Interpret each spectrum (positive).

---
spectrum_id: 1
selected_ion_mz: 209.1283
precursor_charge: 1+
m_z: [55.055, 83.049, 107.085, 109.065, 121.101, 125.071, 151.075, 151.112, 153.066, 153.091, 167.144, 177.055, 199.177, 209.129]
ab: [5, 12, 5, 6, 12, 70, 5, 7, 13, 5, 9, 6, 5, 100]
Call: Best ion formula, uncertain: C11H17N2O2+. tR 1.1 min.
Assigned peaks: 209.129 = C11H17N2O2+ precursor; 153.091 = C9H13O2+ (loss of C2H4N2); 153.066 = C7H9N2O2+ (loss of C4H8); 151.112 = C10H15O+ (loss of CH2N2O); 151.075 = C9H11O2+ (loss of C2H6N2); 125.071 = C6H9N2O+ (loss of C5H8O); 109.065 = C7H9O+; 107.085 = C8H11+; 83.049 = C5H7O+; 55.055 = C4H7+

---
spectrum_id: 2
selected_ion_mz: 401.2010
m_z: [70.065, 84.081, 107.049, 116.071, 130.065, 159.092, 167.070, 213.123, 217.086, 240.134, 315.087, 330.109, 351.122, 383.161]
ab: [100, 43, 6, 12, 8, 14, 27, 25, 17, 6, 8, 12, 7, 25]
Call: Fragments with one fitting formula: 167.070 C9H11O3+, 159.092 C10H11N2+, 130.065 C9H8N+, 116.071 C5H10NO2+, 107.049 C7H7O+, 84.081 C5H10N+, 70.065 C4H8N+. Often a marker: 84.081 (lysine or pipecolate immonium), 70.065 (proline immonium); isomers are possible. No confident formula. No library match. tR 3.3 min.

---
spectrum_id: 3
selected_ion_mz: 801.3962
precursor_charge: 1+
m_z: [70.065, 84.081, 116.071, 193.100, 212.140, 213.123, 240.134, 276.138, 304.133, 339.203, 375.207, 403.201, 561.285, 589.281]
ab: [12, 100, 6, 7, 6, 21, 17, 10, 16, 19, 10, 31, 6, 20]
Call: Fragments with one fitting formula: 116.071 C5H10NO2+, 84.081 C5H10N+, 70.065 C4H8N+. Often a marker: 84.081 (lysine or pipecolate immonium); isomers are possible. No confident formula. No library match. tR 3.3 min.

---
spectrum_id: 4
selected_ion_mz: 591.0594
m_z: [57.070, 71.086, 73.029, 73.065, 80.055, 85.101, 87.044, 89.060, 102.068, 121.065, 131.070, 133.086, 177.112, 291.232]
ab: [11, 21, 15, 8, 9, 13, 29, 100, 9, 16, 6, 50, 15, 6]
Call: Ranked ion formulas (unconfirmed): C23H20NaO17+ (86% of fragment height); C18H24O20P+ (86% of fragment height). Top candidate: [M+Na]+ of C23H20O17. If C23H20NaO17+: fragments: 131.070 C6H11O3+, 121.065 C8H9O+, 89.060 C4H9O2+, 87.044 C4H7O2+, 73.065 C4H9O+, 73.029 C3H5O2+, 71.086 C5H11+, 57.070 C4H9+. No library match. tR 6.5 min.

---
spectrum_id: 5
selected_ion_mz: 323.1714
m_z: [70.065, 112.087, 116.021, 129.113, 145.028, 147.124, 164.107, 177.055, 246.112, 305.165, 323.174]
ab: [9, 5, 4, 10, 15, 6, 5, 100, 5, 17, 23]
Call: C15H23N4O4+; most likely C15H22N4O4 as [M+H]+. No structure assigned. Class: Cinnamic acids and derivatives. tR 2.1 min.
Assigned peaks: 323.174 = C15H23N4O4+ precursor; 246.112 = C14H16NO3+ (loss of CH7N3O); 177.055 = C10H9O3+; 164.107 = C10H14NO+; 147.124 = C5H15N4O+; 145.028 = C9H5O2+; 129.113 = C5H13N4+; 112.087 = C5H10N3+; 70.065 = C4H8N+

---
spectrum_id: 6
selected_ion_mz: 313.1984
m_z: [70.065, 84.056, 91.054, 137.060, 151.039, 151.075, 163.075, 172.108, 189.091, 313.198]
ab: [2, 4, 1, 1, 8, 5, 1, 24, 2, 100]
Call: Best ion formula, uncertain: C13H25N6O3+. This ion alone may not settle the call. tR 2.8 min.
Assigned peaks: 313.198 = C13H25N6O3+ precursor; 172.108 = C7H14N3O2+; 151.075 = C9H11O2+; 151.039 = C8H7O3+; 137.060 = C8H9O2+; 91.054 = C7H7+; 84.056 = C3H6N3+; 70.065 = C4H8N+

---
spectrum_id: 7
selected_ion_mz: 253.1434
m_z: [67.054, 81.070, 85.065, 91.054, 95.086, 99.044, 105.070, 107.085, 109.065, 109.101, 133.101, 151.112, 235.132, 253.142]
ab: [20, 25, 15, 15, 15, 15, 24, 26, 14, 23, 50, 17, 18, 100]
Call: Precursor loses H2O to 235.132, C6H10O4 to 107.085. Fragments with one fitting formula: 151.112 C10H15O+, 133.101 C10H13+, 109.101 C8H13+, 109.065 C7H9O+, 107.085 C8H11+, 105.070 C8H9+, 99.044 C5H7O2+, 95.086 C7H11+, 91.054 C7H7+, 85.065 C5H9O+, 81.070 C6H9+, 67.054 C5H7+. Often a marker: 91.054 (benzyl or tropylium); isomers are possible. No confident formula. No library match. tR 3.8 min.

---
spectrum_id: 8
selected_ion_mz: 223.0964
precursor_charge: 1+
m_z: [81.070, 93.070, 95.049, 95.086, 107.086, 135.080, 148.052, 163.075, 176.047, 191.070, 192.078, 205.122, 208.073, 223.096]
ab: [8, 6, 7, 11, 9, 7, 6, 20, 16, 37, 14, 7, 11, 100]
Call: Ion formula C12H15O4+; adduct and structure open. A better scan would help confirm this. tR 4.5 min.
Assigned peaks: 223.096 = C12H15O4+ precursor; 208.073 = C11H12O4+•; 192.078 = C11H12O3+•; 191.070 = C11H11O3+ (loss of CH4O); 176.047 = C10H8O3+•; 163.075 = C10H11O2+ (loss of C2H4O2); 148.052 = C9H8O2+•; 135.080 = C9H11O+ (loss of C3H4O3); 107.086 = C8H11+; 95.086 = C7H11+; 95.049 = C6H7O+; 93.070 = C7H9+; 81.070 = C6H9+

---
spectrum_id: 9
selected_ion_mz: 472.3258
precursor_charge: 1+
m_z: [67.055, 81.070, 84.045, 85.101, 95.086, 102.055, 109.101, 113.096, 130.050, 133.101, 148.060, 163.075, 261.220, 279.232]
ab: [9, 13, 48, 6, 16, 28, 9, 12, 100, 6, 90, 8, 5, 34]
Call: [M+H]+ of C25H45NO7; a weak lead is 2-(19-carboxynonadecanoylamino)pentanedioic acid, O=C(O)CCCCCCCCCCCCCCCCCCC(=O)NC(CCC(=O)O)C(=O)O or something close to it. Class: Carboxylic acids and derivatives. tR 5.4 min.
Assigned peaks: 279.232 = C18H31O2+; 261.220 = C18H29O+; 163.075 = C10H11O2+; 148.060 = C5H10NO4+; 133.101 = C10H13+; 130.050 = C5H8NO3+; 113.096 = C7H13O+; 109.101 = C8H13+; 102.055 = C4H8NO2+; 95.086 = C7H11+; 85.101 = C6H13+; 84.045 = C4H6NO+; 81.070 = C6H9+; 67.055 = C5H7+
Candidates for C25H45NO7 [M+H]+, with the chance of each: 2-(19-carboxynonadecanoylamino)pentanedioic acid, O=C(O)CCCCCCCCCCCCCCCCCCC(=O)NC(CCC(=O)O)C(=O)O (0.40); CCOC(=O)CCCCCCCCCCCCCCCCC(=O)NC(CCC(=O)O)C(=O)O (in silico) (0.04); CC(C)(C)OC(=O)CCCCCCCCCCCCCCC(=O)NC(CCC(=O)O)C(=O)O (0.03); something else (0.53)

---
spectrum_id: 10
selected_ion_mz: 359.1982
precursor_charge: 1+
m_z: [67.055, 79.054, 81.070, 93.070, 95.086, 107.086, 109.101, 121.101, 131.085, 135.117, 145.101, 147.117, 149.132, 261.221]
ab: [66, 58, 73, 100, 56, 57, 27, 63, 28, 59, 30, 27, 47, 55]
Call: Precursor loses H3PO4 to 261.221. Fragments with one fitting formula: 149.132 C11H17+, 147.117 C11H15+, 145.101 C11H13+, 135.117 C10H15+, 131.085 C10H11+, 109.101 C8H13+, 107.086 C8H11+, 95.086 C7H11+, 93.070 C7H9+, 81.070 C6H9+, 79.054 C6H7+, 67.055 C5H7+. Ranked ion formulas (unconfirmed): C18H32O5P+ (100% of fragment height). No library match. tR 4.8 min.

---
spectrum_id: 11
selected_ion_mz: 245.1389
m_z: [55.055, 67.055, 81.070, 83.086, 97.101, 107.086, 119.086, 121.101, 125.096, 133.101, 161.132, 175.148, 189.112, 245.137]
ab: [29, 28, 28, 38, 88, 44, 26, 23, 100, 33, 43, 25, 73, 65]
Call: Precursor loses C6H10O5 to 83.086. Ranked ion formulas (unconfirmed): C12H21O5+ (96% of fragment height). Top candidate: [M+H]+ of C12H20O5. If C12H21O5+: fragment formulas: 189.112 C9H17O4+, 133.101 C10H13+, 125.096 C8H13O+, 119.086 C9H11+, 107.086 C8H11+, 97.101 C7H13+, 83.086 C6H11+, 81.070 C6H9+, 67.055 C5H7+, 55.055 C4H7+. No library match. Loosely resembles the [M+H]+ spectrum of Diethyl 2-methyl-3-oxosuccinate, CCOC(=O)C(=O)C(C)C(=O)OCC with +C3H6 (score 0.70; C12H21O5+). tR 8.2 min.

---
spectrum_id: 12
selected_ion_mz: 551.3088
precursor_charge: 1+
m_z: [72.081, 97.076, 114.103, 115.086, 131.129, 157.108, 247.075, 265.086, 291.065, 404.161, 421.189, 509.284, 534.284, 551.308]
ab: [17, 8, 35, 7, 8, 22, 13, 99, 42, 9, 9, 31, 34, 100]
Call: Tentatively Hordatine A, NC(N)=NCCCCNC(=O)C=Cc1ccc2c(c1)C(C(=O)NCCCCN=C(N)N)C(c1ccc(O)cc1)O2 (C28H38N8O4, [M+H]+). Class: 2-arylbenzofuran flavonoids. tR 2.8 min.
Assigned peaks: 551.308 = C28H39N8O4+ precursor; 534.284 = C28H36N7O4+ (loss of NH3); 404.161 = C23H22N3O4+; 291.065 = C18H11O4+; 265.086 = C17H13O3+; 247.075 = C17H11O2+; 157.108 = C6H13N4O+; 131.129 = C5H15N4+; 115.086 = C5H11N2O+; 114.103 = C5H12N3+; 97.076 = C5H9N2+; 72.081 = C4H10N+
Candidates for C28H38N8O4 [M+H]+, with the chance of each: Hordatine A, NC(N)=NCCCCNC(=O)C=Cc1ccc2c(c1)C(C(=O)NCCCCN=C(N)N)C(c1ccc(O)cc1)O2 (0.63); NNC=NCCCCNC(=O)C=Cc1ccc2c(c1)C(C(=O)NCCCCN=CNN)C(c1ccc(O)cc1)O2 (0.04); something else (0.33)

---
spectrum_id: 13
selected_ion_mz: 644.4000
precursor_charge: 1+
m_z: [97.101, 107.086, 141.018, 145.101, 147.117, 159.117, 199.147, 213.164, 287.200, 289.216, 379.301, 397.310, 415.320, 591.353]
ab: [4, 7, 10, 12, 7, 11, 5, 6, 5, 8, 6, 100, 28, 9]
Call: C33H58NO11+; most likely C33H54O11 as [M+NH4]+. No structure assigned. Some main peaks are unassigned, so the spectrum may be mixed. tR 5.3 min.

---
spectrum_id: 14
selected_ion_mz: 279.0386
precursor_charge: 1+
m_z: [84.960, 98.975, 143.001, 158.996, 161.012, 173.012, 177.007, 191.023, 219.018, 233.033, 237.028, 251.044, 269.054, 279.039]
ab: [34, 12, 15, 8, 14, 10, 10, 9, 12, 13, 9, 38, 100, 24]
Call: Likely metal adduct ion. tR 0.3 min.

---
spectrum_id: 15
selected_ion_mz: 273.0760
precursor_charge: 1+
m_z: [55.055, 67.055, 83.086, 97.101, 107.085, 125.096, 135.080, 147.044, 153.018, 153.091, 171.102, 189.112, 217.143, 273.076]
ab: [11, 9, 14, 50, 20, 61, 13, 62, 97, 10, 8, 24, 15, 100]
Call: [M+H]+ of C15H12O5; a weak lead is Naringenin chalcone, O=C(C=Cc1ccc(O)cc1)c1c(O)cc(O)cc1O or something close to it. tR 4.1 min.

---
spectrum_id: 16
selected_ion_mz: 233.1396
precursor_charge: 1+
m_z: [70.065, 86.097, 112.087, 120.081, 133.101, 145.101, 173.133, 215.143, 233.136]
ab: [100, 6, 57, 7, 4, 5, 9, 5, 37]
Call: C12H17N4O+; most likely C12H16N4O as [M+H]+. No structure assigned. tR 2.3 min.
Assigned peaks: 133.101 = C10H13+; 120.081 = C8H10N+; 112.087 = C5H10N3+; 86.097 = C5H12N+; 70.065 = C4H8N+
Candidates, with the chance of each: Verofylline, CCC(C)Cn1c(=O)n(C)c(=O)c2[nH]c(C)nc21 as [M+H-H2O]+ (0.11); 1-carbamimidoyl-N-phenylpyrrolidine-2-carboxamide, N=C(N)N1CCCC1C(=O)Nc1ccccc1 as [M+H]+ (0.05); 4-azido-1-methyl-4-phenylpiperidin-3-ol, CN1CCC(N=[N+]=[N-])(c2ccccc2)C(O)C1 as [M+H]+ (0.04); something else (0.80)

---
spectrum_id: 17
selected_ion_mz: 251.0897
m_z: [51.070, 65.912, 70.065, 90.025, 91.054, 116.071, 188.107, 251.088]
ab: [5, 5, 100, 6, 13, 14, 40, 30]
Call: Fragments with one fitting formula: 116.071 C5H10NO2+, 91.054 C7H7+, 70.065 C4H8N+. Often a marker: 70.065 (proline immonium); isomers are possible. No confident formula. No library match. tR 1.2 min.

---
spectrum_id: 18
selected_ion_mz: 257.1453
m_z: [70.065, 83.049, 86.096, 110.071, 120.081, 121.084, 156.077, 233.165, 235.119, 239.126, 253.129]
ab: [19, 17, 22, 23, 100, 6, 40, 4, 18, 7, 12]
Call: Fragments with one fitting formula: 86.096 C5H12N+, 70.065 C4H8N+. Often a marker: 86.096 (leucine or isoleucine immonium), 70.065 (proline immonium); isomers are possible. No confident formula. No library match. tR 2.1 min.

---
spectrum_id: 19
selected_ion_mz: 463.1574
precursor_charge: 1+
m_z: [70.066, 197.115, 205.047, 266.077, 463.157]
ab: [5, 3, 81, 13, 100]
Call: C21H28NaO10+; most likely C21H28O10 as [M+Na]+. No structure assigned. tR 2.4 min.
Assigned peaks: 463.157 = C21H28NaO10+ precursor; 266.077 = C11H15NaO6+•; 205.047 = C9H10NaO4+; 197.115 = C9H18NaO3+
Candidates for C21H28O10 [M+Na]+, with the chance of each: COc1cc(C(O)C(CO)Oc2c(OC)cc(C(O)C(O)CO)cc2OC)ccc1O (0.39); something else (0.61)

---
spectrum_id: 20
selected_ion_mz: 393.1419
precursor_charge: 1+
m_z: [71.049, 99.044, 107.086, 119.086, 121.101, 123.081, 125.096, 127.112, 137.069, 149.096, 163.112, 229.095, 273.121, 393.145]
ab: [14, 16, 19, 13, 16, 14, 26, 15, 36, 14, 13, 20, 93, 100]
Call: Fragments with one fitting formula: 163.112 C11H15O+, 149.096 C10H13O+, 127.112 C8H15O+, 125.096 C8H13O+, 123.081 C8H11O+, 119.086 C9H11+, 107.086 C8H11+, 99.044 C5H7O2+, 71.049 C4H7O+. Ranked ion formulas (unconfirmed): C20H22N2NaO5+ (100% of fragment height). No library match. tR 4.3 min.

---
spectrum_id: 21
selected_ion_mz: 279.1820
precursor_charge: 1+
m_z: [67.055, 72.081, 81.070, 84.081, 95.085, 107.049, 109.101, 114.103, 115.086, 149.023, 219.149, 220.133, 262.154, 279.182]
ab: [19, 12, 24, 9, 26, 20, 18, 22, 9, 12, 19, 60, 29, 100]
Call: C14H23N4O2+; most likely C14H22N4O2 as [M+H]+. No structure assigned. tR 1.0 min.
Assigned peaks: 279.182 = C14H23N4O2+ precursor; 262.154 = C14H20N3O2+ (loss of NH3); 220.133 = C13H18NO2+ (loss of CH5N3); 219.149 = C13H19N2O+ (loss of CH4N2O); 115.086 = C5H11N2O+; 114.103 = C5H12N3+; 109.101 = C8H13+; 107.049 = C7H7O+; 95.085 = C7H11+; 84.081 = C5H10N+; 81.070 = C6H9+; 72.081 = C4H10N+; 67.055 = C5H7+
Candidates for C14H22N4O2 [M+H]+, with the chance of each: N=C(N)NCCCCNC(=O)CCc1ccc(O)cc1 (in silico) (0.22); something else (0.78)

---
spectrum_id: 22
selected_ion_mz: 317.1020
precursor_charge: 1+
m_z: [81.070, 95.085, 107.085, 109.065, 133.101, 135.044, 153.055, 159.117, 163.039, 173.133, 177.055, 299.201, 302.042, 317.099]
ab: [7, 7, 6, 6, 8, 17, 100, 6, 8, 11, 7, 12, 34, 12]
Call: C17H17O6+; most likely C17H16O6 as [M+H]+. No structure assigned. tR 4.0 min.
Assigned peaks: 317.099 = C17H17O6+ precursor; 177.055 = C10H9O3+; 163.039 = C9H7O3+; 153.055 = C8H9O3+; 135.044 = C8H7O2+; 133.101 = C10H13+; 109.065 = C7H9O+; 107.085 = C8H11+; 95.085 = C7H11+; 81.070 = C6H9+

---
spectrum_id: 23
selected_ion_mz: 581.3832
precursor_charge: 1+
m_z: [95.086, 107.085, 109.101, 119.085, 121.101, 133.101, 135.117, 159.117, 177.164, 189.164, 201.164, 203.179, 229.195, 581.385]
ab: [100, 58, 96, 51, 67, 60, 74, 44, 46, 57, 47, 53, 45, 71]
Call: Best ion formula, uncertain: C36H53O6+. tR 5.5 min.
Assigned peaks: 581.385 = C36H53O6+ precursor; 229.195 = C17H25+; 203.179 = C15H23+; 201.164 = C15H21+; 189.164 = C14H21+; 177.164 = C13H21+; 159.117 = C12H15+; 135.117 = C10H15+; 133.101 = C10H13+; 119.085 = C9H11+; 109.101 = C8H13+; 107.085 = C8H11+; 95.086 = C7H11+

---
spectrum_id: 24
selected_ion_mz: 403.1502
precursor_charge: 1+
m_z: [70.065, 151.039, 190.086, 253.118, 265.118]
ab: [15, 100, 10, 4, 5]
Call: Best ion formula, uncertain: C20H23N2O7+. This ion alone may not settle the call. tR 3.8 min.
Assigned peaks: 265.118 = C13H17N2O4+; 253.118 = C12H17N2O4+; 190.086 = C11H12NO2+; 151.039 = C8H7O3+; 70.065 = C4H8N+

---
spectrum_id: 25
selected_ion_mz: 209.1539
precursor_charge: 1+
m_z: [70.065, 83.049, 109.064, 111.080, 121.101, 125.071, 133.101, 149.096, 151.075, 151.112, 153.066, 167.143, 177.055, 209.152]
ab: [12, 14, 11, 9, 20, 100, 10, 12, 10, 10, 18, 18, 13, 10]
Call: Precursor loses C2H2O to 167.143. Fragments with one fitting formula: 167.143 C11H19O+, 151.112 C10H15O+, 149.096 C10H13O+, 111.080 C7H11O+, 109.064 C7H9O+, 83.049 C5H7O+. No confident formula. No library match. tR 1.1 min.

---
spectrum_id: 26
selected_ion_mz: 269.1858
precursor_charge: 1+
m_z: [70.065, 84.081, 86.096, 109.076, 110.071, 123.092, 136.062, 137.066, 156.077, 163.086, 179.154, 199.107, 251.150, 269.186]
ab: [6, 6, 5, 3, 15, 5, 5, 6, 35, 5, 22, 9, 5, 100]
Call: Best ion formula, uncertain: C14H25N2O3+. tR 0.6 min.

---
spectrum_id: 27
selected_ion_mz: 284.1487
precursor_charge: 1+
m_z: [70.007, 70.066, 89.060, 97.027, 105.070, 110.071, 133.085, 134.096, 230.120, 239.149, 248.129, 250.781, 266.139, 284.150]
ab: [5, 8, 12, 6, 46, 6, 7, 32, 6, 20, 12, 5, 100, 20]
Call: C14H22NO5+; most likely C14H21NO5 as [M+H]+. No structure assigned. tR 0.7 min.
Assigned peaks: 284.150 = C14H22NO5+ precursor; 266.139 = C14H20NO4+ (loss of H2O); 248.129 = C14H18NO3+ (loss of 2 H2O); 134.096 = C9H12N+; 133.085 = C6H13O3+; 105.070 = C8H9+; 97.027 = C5H5O2+; 89.060 = C4H9O2+; 70.066 = C4H8N+

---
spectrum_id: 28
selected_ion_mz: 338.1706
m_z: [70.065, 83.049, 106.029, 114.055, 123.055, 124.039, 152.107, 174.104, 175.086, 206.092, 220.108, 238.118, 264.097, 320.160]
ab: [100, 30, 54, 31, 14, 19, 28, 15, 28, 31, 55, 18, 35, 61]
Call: C16H24N3O5+; most likely C16H23N3O5 as [M+H]+. No structure assigned. Class: Carboxylic acids and derivatives. tR 0.7 min.
Assigned peaks: 320.160 = C16H22N3O4+ (loss of H2O); 264.097 = C12H14N3O4+ (loss of C4H10O); 238.118 = C11H16N3O3+; 220.108 = C11H14N3O2+; 206.092 = C10H12N3O2+; 175.086 = C10H11N2O+; 174.104 = C12H14O+•; 152.107 = C9H14NO+; 124.039 = C6H6NO2+; 123.055 = C6H7N2O+; 114.055 = C5H8NO2+; 106.029 = C6H4NO+; 83.049 = C5H7O+; 70.065 = C4H8N+

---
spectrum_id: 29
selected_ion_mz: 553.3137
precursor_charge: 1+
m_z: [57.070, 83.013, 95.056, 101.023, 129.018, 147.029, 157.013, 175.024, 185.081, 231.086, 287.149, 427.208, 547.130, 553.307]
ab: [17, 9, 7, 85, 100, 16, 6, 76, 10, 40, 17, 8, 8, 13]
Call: Best ion formula, uncertain: C31H46NaO7+. This ion alone may not settle the call. tR 8.1 min.
Assigned peaks: 427.208 = C23H32NaO6+; 287.149 = C14H23O6+; 231.086 = C10H15O6+; 185.081 = C9H13O4+; 175.024 = C6H7O6+; 157.013 = C6H5O5+; 147.029 = C5H7O5+; 129.018 = C5H5O4+; 101.023 = C4H5O3+; 83.013 = C4H3O2+; 57.070 = C4H9+

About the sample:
Source given for the study: environmental samples
Instrument: Q Exactive
Run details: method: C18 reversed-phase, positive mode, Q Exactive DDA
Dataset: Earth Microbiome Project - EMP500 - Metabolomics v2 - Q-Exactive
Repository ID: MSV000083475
